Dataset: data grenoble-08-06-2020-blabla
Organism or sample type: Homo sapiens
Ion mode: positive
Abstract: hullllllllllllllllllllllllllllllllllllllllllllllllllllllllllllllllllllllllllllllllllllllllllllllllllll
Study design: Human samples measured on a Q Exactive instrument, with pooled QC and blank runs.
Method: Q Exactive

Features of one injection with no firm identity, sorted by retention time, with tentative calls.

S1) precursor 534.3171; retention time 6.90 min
55.9353; 6
57.0707; 1
60.0816; 2
67.0550; 2
69.0706; 2 (C5H9+)
71.0734; 3
71.9298; 1
72.9379; 2
81.0704; 2 (C6H9+)
83.0860; 2
86.0971; 16 (C5H12N+)
90.9480; 2
98.8573; 1
104.1075; 56 (C5H14NO+)
109.1013; 1
146.9819; 17 (C2H5NaO4P+)
165.0906; 2
181.0852; 2
222.0341; 6
237.2202; 2
238.0300; 1
240.0437; 4
250.0293; 2
251.0354; 1
253.0152; 2
268.0370; 2
351.2506; 6
403.3566; 1
475.2436; 22 (C21H41NaO8P+ (loss of C3H9N))
516.1089; 31
517.1131; 2
534.3165; 100 (C24H50NNaO8P+ (precursor))
A weak lead: LPC 16:0;O, C24H50NO8P, [M+Na]+.

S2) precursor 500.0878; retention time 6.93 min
85.0290; 4
95.0133; 5 (C5H3O2+)
115.0548; 5 (C9H7+)
141.0185; 7 (C6H5O4+)
182.9763; 5 (C9H5Cl2+)
191.0855; 3
212.0388; 73 (C14H9Cl+•)
226.0544; 18 (C15H11Cl+•)
247.0077; 90 (C14H9Cl2+)
261.0234; 31 (C15H11Cl2+)
289.0181; 7
307.0287; 100
465.0499; 4
483.0620; 14 (C22H21Cl2O8+ (loss of NH3))
Ion C22H24Cl2NO8+, likely [M+NH4]+ of C22H20Cl2O8; structure open.

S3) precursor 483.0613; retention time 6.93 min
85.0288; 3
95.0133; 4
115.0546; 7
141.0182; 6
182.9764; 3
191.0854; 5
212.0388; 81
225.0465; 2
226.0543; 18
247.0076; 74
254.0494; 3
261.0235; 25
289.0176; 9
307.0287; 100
Tentative composition C22H21Cl2O8+. This ion alone may not settle the call.
